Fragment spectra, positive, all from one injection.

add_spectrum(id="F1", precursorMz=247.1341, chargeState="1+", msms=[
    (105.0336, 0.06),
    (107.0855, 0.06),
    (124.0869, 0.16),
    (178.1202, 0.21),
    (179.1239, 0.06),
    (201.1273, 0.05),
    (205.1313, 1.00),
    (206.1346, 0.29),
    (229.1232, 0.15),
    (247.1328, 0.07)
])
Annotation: Ion formula probably C15H19O3+. May be an in-source fragment. Some main peaks are unassigned, so the spectrum may be mixed. Retention time: 172 s.

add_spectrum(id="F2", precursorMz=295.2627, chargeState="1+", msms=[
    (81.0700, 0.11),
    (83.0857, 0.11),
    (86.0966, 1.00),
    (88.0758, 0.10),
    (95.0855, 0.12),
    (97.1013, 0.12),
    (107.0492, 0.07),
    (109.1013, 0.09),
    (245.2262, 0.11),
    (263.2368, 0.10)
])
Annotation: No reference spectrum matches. Formula: undetermined. Precursor loses CH4O to 263.2368. Fragments with one fitting formula: 109.1013 C8H13+, 97.1013 C7H13+, 95.0855 C7H11+, 88.0758 C4H10NO+, 86.0966 C5H12N+, 83.0857 C6H11+, 81.0700 C6H9+. Commonly read as 86.0966 (leucine or isoleucine immonium), though other structures fit. Retention time: 38 s.

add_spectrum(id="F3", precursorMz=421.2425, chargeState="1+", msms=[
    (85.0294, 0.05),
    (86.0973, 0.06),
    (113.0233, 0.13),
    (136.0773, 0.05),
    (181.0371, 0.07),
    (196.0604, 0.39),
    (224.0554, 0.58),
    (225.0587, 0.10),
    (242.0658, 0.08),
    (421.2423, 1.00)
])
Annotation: Ion formula probably C19H34N4NaO5+. Another ion of the same compound would help confirm this. Confidence 0.70. Retention time: 128 s.

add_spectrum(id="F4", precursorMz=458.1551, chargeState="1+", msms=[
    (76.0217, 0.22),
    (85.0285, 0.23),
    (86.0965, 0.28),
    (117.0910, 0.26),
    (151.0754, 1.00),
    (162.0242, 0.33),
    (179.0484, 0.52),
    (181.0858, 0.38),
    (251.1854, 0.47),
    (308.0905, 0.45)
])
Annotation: Fragment formulas: 181.0858 C10H13O3+, 151.0754 C9H11O2+. Likely formula C19H27N3O8S ([M+H]+, ion C19H28N3O8S+). Class: Carboxylic acids and derivatives. Confidence 0.89. Retention time: 128 s.

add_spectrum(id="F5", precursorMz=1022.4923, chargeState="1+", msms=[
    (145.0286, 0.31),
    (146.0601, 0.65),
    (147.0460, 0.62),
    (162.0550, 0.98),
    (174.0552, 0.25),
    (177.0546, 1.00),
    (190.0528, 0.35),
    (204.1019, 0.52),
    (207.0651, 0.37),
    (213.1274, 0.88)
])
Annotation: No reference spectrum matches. Formula: undetermined. Retention time: 188 s.

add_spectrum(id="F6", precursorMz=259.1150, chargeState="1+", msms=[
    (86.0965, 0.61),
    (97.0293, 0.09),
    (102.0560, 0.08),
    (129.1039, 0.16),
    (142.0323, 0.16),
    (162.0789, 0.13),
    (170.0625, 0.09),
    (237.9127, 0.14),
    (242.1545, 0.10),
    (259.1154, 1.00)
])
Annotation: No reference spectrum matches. Formula: undetermined. Fragments with one fitting formula: 86.0965 C5H12N+. Commonly read as 86.0965 (leucine or isoleucine immonium), though other structures fit. Retention time: 50 s.

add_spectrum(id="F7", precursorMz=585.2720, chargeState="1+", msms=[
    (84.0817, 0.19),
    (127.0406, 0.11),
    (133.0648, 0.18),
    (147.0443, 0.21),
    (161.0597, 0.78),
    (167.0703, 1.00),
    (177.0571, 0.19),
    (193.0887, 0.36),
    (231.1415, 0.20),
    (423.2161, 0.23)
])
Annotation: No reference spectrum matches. Formula: undetermined. Fragments with one fitting formula: 84.0817 C5H10N+. Commonly read as 84.0817 (lysine or pipecolate immonium), though other structures fit. Retention time: 176 s.

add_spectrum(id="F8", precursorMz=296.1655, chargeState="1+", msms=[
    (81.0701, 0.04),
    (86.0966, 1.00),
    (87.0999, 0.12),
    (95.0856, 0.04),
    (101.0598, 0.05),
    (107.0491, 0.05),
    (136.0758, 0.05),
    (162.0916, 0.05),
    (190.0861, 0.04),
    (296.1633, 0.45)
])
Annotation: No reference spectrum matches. Candidate ion formulas, none certain: C19H22NO2+ (score 0.23, explains 79%). Fragments with one fitting formula: 86.0966 C5H12N+. Commonly read as 86.0966 (leucine or isoleucine immonium), though other structures fit. Retention time: 42 s.

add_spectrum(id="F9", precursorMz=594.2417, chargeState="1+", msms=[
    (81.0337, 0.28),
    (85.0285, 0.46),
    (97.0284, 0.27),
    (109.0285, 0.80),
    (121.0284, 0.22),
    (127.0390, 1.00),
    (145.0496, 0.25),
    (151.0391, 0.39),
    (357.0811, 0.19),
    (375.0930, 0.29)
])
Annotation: Ion formula probably C25H40NO15+. Confidence 0.56. Retention time: 153 s.

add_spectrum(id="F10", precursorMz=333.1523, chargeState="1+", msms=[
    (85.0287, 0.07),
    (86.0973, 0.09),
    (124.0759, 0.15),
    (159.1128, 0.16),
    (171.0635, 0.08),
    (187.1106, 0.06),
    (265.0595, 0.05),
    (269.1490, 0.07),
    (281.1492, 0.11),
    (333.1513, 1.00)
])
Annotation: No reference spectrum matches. Formula: undetermined. Fragments with one fitting formula: 86.0973 C5H12N+, 85.0287 C4H5O2+. Commonly read as 86.0973 (leucine or isoleucine immonium), though other structures fit. Retention time: 36 s.

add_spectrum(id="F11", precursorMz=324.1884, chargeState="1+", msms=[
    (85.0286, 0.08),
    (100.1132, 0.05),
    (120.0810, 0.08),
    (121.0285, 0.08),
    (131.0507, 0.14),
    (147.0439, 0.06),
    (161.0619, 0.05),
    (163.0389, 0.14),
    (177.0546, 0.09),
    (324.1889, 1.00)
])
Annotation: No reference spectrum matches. Formula: undetermined. Fragments with one fitting formula: 120.0810 C8H10N+, 100.1132 C6H14N+, 85.0286 C4H5O2+. Commonly read as 120.0810 (phenylalanine immonium), though other structures fit. Retention time: 145 s.

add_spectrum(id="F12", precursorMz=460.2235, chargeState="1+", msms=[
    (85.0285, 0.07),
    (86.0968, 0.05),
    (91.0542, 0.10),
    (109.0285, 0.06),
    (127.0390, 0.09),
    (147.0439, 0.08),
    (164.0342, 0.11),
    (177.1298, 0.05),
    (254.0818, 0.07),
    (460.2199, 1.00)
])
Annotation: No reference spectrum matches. Formula: undetermined. Fragments with one fitting formula: 91.0542 C7H7+, 86.0968 C5H12N+, 85.0285 C4H5O2+. Commonly read as 91.0542 (benzyl or tropylium), 86.0968 (leucine or isoleucine immonium), though other structures fit. Retention time: 159 s.

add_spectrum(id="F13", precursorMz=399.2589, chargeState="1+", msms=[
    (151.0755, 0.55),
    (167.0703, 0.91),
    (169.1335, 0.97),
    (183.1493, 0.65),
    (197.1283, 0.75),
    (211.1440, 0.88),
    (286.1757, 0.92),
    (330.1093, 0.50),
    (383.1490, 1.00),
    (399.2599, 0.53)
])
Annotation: Likely formula C19H34N4O5 ([M+H]+, ion C19H35N4O5+). This scan alone may not settle the call. Confidence 0.80. Retention time: 128 s.

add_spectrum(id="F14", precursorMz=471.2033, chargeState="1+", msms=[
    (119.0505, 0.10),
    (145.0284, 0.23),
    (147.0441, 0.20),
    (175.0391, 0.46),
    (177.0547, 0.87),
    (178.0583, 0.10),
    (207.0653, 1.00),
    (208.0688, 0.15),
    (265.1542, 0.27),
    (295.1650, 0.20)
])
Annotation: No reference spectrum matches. Formula: undetermined. Retention time: 191 s.

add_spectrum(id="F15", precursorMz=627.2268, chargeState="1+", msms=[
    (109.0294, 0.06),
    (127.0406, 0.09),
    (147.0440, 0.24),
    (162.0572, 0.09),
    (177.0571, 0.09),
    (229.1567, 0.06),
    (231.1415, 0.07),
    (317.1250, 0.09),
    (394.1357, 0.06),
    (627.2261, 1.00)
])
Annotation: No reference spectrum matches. Formula: undetermined. Fragments with one fitting formula: 109.0294 C6H5O2+. Retention time: 170 s.

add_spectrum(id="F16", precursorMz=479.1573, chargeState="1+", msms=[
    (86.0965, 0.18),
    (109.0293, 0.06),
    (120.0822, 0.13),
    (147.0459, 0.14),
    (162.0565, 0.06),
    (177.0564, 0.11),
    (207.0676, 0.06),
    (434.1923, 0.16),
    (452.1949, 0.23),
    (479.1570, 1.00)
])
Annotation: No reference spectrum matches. Formula: undetermined. Fragments with one fitting formula: 109.0293 C6H5O2+, 86.0965 C5H12N+. Commonly read as 86.0965 (leucine or isoleucine immonium), though other structures fit. Retention time: 186 s.

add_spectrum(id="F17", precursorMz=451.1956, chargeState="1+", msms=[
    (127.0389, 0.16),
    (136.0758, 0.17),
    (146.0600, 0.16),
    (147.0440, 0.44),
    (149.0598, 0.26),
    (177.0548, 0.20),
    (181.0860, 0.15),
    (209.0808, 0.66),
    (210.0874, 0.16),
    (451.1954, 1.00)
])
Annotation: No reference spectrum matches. Formula: undetermined. Retention time: 140 s.

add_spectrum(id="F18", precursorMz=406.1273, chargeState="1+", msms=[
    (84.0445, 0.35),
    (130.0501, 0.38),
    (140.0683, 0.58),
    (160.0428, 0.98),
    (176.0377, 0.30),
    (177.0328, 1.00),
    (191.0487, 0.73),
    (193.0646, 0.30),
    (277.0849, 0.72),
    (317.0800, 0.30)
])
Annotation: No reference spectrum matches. Candidate ion formulas, none certain: C15H24N3O8S+ (score 0.19, explains 90%). Precursor loses C5H7NO3 to 277.0849. Fragments with one fitting formula: 130.0501 C5H8NO3+, 84.0445 C4H6NO+. Commonly read as 84.0445 (glutamate or glutamine fragment), though other structures fit. Retention time: 35 s.

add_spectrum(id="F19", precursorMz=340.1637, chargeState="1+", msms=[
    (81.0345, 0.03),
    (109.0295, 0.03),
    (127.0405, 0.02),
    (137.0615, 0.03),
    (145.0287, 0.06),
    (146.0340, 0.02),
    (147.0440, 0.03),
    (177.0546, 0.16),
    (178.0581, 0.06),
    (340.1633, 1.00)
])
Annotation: Likely formula C17H23N3O3 ([M+Na]+, ion C17H23N3NaO3+). Another ion of the same compound would help confirm this. Confidence 0.88. Retention time: 164 s.

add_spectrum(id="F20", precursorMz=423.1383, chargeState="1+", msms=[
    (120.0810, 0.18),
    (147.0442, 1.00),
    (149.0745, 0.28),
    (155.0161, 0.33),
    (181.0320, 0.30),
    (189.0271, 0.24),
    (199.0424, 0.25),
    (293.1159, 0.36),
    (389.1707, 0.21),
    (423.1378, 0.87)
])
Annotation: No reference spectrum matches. Formula: undetermined. Fragments with one fitting formula: 120.0810 C8H10N+. Commonly read as 120.0810 (phenylalanine immonium), though other structures fit. Retention time: 117 s.

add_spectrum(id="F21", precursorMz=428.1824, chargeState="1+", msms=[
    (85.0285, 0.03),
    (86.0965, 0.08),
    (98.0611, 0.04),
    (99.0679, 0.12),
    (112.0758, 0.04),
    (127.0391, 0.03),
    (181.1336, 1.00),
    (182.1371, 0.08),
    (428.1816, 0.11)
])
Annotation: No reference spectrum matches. Candidate ion formulas, none certain: C22H26N3O6+ (score 0.34, explains 83%). Fragments with one fitting formula: 86.0965 C5H12N+. Retention time: 160 s.

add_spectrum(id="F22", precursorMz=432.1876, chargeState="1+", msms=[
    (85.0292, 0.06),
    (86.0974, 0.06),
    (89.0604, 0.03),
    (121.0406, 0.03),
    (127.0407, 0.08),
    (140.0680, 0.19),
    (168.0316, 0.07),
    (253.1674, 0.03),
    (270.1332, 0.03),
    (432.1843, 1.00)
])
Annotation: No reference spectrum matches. Formula: undetermined. Precursor loses C6H10O5 to 270.1332. Fragments with one fitting formula: 89.0604 C4H9O2+, 86.0974 C5H12N+, 85.0292 C4H5O2+. Commonly read as 86.0974 (leucine or isoleucine immonium), though other structures fit. Retention time: 93 s.

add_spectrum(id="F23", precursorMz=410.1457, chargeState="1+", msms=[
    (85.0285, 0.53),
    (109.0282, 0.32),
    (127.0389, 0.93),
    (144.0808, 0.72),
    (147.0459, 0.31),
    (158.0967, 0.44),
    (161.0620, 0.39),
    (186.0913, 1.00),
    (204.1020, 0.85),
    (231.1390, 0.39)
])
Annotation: Ion formula probably C19H24NO9+. Another ion of the same compound would help confirm this. Confidence 0.66. Retention time: 166 s.

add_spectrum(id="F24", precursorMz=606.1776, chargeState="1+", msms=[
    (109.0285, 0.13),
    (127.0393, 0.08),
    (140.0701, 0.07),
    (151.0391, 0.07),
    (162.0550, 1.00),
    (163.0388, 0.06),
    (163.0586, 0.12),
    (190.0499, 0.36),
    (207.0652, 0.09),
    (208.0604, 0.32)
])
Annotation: Peaks explained: 208.0604 C10H10NO4+, 207.0652 C11H11O4+, 190.0499 C10H8NO3+, 162.0550 C9H8NO2+, 127.0393 C6H7O3+, 109.0285 C6H5O2+. Likely formula C28H31NO14 ([M+H]+, ion C28H32NO14+). Confidence 0.86. Retention time: 150 s.

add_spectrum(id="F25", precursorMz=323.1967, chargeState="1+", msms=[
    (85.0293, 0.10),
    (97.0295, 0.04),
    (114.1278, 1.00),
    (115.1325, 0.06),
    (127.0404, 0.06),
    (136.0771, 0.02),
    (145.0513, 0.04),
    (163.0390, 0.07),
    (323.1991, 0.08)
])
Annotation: Ion formula probably C17H27N2O4+. Confidence 0.61. Retention time: 99 s.

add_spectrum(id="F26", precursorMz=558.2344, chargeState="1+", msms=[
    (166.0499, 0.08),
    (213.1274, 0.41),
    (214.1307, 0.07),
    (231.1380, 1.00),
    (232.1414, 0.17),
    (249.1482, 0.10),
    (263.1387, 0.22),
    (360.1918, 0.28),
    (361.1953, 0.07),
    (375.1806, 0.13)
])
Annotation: Ion formula probably C29H36NO10+. Confidence 0.55. Retention time: 159 s.

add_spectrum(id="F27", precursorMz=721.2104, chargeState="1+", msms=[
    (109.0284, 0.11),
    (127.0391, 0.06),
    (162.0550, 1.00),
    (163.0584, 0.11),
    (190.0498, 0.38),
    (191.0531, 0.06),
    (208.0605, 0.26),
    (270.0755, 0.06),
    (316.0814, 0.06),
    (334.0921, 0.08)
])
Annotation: Ion formula probably C32H42KO16+. Another ion of the same compound would help confirm this. Some main peaks are unassigned, so the spectrum may be mixed. Retention time: 138 s.

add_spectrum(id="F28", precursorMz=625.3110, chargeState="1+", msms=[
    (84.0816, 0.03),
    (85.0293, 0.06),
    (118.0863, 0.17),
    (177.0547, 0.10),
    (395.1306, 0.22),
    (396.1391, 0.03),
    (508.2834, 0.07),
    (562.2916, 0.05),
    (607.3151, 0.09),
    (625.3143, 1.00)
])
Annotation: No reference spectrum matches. Formula: undetermined. Fragments with one fitting formula: 118.0863 C5H12NO2+, 85.0293 C4H5O2+, 84.0816 C5H10N+. Retention time: 105 s.

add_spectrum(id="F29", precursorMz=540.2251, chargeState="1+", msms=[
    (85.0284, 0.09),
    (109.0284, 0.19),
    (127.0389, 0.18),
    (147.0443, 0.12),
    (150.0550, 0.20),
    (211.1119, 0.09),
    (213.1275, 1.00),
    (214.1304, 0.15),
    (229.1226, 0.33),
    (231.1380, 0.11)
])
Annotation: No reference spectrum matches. Formula: undetermined. Fragments with one fitting formula: 85.0284 C4H5O2+. Retention time: 159 s.

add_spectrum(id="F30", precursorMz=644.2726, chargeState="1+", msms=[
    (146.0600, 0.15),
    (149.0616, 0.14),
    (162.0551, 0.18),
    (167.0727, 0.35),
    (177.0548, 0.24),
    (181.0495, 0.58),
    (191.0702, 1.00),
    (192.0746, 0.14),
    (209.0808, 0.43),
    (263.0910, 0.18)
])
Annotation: Assigned ions: 209.0808 C11H13O4+, 191.0702 C11H11O3+, 181.0495 C9H9O4+. Ion formula probably C33H42NO12+. Confidence 0.75. Retention time: 179 s.

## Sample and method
Sample origin: Zea mays with Bacillus subtilis
Instrument: Q-Exactive
Preparation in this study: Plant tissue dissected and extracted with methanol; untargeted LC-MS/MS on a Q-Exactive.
Treatment: Bacillus subtilis inoculation
Material: corn plant tissue
Extract: methanol
Dataset: Corn-Bacillus Interaction V
